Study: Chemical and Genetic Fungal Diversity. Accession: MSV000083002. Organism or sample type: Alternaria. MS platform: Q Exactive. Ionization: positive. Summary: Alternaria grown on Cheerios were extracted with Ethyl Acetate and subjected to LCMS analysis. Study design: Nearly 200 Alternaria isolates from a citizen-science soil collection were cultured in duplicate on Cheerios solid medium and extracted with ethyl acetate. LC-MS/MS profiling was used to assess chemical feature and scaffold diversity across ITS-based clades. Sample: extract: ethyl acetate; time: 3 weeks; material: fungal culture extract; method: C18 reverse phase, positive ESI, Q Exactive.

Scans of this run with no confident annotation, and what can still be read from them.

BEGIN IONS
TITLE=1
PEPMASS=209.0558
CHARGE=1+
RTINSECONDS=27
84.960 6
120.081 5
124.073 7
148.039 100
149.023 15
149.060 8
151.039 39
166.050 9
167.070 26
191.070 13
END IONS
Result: Ion C9H9N2O4+, likely [M+H]+ of C9H8N2O4; structure open. Estimated probability 0.79.

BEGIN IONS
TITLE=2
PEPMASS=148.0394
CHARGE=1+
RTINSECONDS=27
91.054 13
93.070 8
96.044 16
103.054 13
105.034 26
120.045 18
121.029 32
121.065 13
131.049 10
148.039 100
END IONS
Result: The ion is C8H6NO2+.

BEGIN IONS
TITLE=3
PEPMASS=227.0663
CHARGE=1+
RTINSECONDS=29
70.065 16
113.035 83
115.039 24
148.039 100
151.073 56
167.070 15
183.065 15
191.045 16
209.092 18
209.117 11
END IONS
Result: Ion C9H11N2O5+, likely [M+H]+ of C9H10N2O5; structure open. Estimated probability 0.72.
Possible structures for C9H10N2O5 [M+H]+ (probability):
O=c1ccn(C2=CC(O)C(CO)O2)c(=O)[nH]1 (0.16)
O=c1ccn(C2OC(CO)=CC2O)c(=O)[nH]1 (0.12)
O=c1ccn2c(n1)OCC1OC2C(O)C1O (0.04)
O=c1ccn2c(n1)OC1C(CO)OC2C1O (0.03)
other (0.65)

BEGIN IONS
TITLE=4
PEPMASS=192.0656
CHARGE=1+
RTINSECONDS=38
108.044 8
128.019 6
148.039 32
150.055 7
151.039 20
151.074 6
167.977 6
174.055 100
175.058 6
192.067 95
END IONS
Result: Ion C10H10NO3+, likely [M+H]+ of C10H9NO3; structure open. Estimated probability 0.73.

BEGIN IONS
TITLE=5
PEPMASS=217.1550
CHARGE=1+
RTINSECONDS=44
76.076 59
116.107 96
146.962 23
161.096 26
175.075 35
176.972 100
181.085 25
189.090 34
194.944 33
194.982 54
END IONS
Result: Fragments with one fitting formula: 116.107 C6H14NO+, 76.076 C3H10NO+.

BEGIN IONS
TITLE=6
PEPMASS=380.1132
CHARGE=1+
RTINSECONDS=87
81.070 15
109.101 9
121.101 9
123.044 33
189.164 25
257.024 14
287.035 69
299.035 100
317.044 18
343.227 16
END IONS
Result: Fragments with one fitting formula: 123.044 C7H7O2+, 109.101 C8H13+, 81.070 C6H9+.

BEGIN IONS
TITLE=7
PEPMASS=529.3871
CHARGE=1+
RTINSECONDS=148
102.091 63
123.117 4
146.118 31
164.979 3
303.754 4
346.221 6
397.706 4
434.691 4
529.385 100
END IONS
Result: Best ion formula, uncertain: C28H53N2O7+. Estimated probability 0.57.

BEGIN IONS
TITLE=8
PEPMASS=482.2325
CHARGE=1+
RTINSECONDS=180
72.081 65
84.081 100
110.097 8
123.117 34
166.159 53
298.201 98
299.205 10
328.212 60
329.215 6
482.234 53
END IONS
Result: Formula candidates: C23H36N3O6S+ 0.42. Fragments with one fitting formula: 166.159 C11H20N+, 123.117 C9H15+, 110.097 C7H12N+, 84.081 C5H10N+, 72.081 C4H10N+. Often a marker: 84.081 (lysine or pipecolate immonium); isomers are possible.

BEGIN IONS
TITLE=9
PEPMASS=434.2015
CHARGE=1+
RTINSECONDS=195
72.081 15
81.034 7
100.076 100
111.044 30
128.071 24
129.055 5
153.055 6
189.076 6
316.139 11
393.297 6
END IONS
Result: Formula candidates: C19H32NO10+ 0.57. Fragments with one fitting formula: 153.055 C8H9O3+, 129.055 C6H9O3+, 128.071 C6H10NO2+, 111.044 C6H7O2+, 100.076 C5H10NO+, 81.034 C5H5O+, 72.081 C4H10N+.

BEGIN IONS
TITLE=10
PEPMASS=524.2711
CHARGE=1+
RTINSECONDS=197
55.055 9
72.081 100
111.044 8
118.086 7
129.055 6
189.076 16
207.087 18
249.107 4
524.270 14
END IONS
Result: Fragments with one fitting formula: 129.055 C6H9O3+, 118.086 C5H12NO2+, 111.044 C6H7O2+, 72.081 C4H10N+, 55.055 C4H7+.

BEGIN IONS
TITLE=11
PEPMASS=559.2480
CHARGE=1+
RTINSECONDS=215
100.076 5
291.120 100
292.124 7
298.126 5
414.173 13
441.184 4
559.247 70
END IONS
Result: Formula candidates: C29H39N2O7S+ 0.12.

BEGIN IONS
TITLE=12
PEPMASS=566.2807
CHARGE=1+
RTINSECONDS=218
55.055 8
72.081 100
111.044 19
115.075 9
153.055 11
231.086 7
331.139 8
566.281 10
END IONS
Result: Formula candidates: C25H44NO13+ 0.88. Fragments with one fitting formula: 153.055 C8H9O3+, 115.075 C6H11O2+, 111.044 C6H7O2+, 72.081 C4H10N+, 55.055 C4H7+.

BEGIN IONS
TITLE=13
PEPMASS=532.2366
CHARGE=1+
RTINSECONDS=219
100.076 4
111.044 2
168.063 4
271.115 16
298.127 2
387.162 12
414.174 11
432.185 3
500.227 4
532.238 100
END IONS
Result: Formula candidates: C28H38NO7S+ 0.42. Fragments with one fitting formula: 111.044 C6H7O2+, 100.076 C5H10NO+.

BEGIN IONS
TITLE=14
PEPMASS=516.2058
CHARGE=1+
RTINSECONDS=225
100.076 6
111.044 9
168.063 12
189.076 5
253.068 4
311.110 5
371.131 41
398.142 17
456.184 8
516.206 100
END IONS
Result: Formula candidates: C27H34NO7S+ 0.69. Losses from the precursor: C2H4O2 to 456.184. Fragments with one fitting formula: 111.044 C6H7O2+, 100.076 C5H10NO+.

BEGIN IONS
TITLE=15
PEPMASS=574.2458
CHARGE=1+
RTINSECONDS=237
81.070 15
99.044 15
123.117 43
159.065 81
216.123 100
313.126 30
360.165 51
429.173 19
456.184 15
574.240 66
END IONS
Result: Fragments with one fitting formula: 159.065 C7H11O4+, 123.117 C9H15+, 99.044 C5H7O2+, 81.070 C6H9+.

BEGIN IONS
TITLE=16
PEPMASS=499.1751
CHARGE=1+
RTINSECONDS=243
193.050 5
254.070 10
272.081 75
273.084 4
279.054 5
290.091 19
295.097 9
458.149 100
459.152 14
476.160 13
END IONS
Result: Formula candidates: C22H31N2O9S+ 0.15.

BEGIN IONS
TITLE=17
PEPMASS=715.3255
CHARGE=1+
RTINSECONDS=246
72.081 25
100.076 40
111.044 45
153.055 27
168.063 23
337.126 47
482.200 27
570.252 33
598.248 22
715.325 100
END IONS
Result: Fragments with one fitting formula: 153.055 C8H9O3+, 111.044 C6H7O2+, 100.076 C5H10NO+, 72.081 C4H10N+.

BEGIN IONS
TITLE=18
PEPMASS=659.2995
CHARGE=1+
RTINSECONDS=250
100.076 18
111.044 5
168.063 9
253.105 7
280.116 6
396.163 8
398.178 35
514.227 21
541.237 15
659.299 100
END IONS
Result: Fragments with one fitting formula: 111.044 C6H7O2+, 100.076 C5H10NO+.

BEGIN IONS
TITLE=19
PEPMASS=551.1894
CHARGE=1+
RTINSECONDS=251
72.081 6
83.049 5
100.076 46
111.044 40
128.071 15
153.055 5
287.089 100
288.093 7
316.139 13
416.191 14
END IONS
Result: Formula candidates: C22H35N2O12S+ 0.17. Fragments with one fitting formula: 153.055 C8H9O3+, 128.071 C6H10NO2+, 111.044 C6H7O2+, 100.076 C5H10NO+, 83.049 C5H7O+, 72.081 C4H10N+.

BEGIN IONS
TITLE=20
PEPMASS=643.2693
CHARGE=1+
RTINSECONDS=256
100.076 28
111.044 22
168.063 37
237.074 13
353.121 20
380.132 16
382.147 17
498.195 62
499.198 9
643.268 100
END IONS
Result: Fragments with one fitting formula: 111.044 C6H7O2+, 100.076 C5H10NO+.

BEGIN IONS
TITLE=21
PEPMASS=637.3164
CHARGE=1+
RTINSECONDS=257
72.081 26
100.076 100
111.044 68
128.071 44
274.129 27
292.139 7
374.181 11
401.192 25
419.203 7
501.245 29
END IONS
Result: Formula candidates: C28H49N2O14+ 0.15. Fragments with one fitting formula: 128.071 C6H10NO2+, 111.044 C6H7O2+, 100.076 C5H10NO+, 72.081 C4H10N+.

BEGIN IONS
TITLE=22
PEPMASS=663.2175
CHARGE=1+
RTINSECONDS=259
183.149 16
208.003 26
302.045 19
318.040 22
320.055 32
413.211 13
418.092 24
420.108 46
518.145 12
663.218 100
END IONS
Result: Not annotated.

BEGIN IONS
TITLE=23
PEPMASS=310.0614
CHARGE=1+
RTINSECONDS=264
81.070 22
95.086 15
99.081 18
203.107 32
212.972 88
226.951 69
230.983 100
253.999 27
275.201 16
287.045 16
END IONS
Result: Losses from the precursor: C4H8 to 253.999. Fragments with one fitting formula: 99.081 C6H11O+, 95.086 C7H11+, 81.070 C6H9+.

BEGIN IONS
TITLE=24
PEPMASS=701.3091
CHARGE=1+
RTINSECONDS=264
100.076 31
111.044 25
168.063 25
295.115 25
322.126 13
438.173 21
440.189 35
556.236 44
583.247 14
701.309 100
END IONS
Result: Fragments with one fitting formula: 111.044 C6H7O2+, 100.076 C5H10NO+.

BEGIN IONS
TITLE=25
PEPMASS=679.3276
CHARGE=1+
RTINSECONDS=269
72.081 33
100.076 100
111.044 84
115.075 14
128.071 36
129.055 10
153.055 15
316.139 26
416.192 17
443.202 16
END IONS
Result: Formula candidates: C30H51N2O15+ 0.29. Fragments with one fitting formula: 153.055 C8H9O3+, 129.055 C6H9O3+, 128.071 C6H10NO2+, 115.075 C6H11O2+, 111.044 C6H7O2+, 100.076 C5H10NO+, 72.081 C4H10N+.

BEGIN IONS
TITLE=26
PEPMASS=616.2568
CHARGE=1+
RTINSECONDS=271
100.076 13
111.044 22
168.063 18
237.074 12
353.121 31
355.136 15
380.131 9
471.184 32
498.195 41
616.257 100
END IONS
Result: Fragments with one fitting formula: 111.044 C6H7O2+, 100.076 C5H10NO+.

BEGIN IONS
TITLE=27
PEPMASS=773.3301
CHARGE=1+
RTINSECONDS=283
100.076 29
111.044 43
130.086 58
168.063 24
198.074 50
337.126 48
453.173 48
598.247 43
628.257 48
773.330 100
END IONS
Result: Fragments with one fitting formula: 130.086 C6H12NO2+, 111.044 C6H7O2+, 100.076 C5H10NO+.

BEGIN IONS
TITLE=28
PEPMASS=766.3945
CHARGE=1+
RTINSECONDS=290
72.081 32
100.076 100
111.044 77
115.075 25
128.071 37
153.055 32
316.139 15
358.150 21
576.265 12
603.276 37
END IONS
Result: Fragments with one fitting formula: 153.055 C8H9O3+, 128.071 C6H10NO2+, 115.075 C6H11O2+, 111.044 C6H7O2+, 100.076 C5H10NO+, 72.081 C4H10N+.

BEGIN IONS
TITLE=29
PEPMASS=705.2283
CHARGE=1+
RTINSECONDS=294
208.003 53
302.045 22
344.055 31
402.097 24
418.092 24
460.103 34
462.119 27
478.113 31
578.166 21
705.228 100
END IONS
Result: Not annotated.

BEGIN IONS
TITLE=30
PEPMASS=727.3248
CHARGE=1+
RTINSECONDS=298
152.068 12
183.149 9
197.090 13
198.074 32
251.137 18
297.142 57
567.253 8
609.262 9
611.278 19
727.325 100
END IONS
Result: Unassigned.
